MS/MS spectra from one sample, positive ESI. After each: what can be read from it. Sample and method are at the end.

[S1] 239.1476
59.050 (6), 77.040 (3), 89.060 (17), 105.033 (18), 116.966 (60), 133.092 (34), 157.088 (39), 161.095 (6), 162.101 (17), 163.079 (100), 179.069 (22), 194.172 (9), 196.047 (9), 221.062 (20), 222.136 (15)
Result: Low-mass fragments fit 89.060 C4H9O2+, 59.050 C3H7O+. No confident formula. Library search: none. Retention 0.4 min.

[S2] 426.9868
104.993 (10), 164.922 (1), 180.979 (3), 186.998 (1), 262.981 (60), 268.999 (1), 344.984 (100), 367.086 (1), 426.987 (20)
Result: Reads as inorganic or metal-containing ion. Confidence 0.80. Retention 0.4 min.

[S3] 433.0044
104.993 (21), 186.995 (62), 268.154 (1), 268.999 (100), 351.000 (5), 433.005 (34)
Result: Reads as salt cluster ion (C10H15O10Na6+). Confidence 0.83. Retention 0.4 min.

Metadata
Organism or sample type: Homo sapiens
Material: lipid standards
Method: positive mode
Run type: standard
Study: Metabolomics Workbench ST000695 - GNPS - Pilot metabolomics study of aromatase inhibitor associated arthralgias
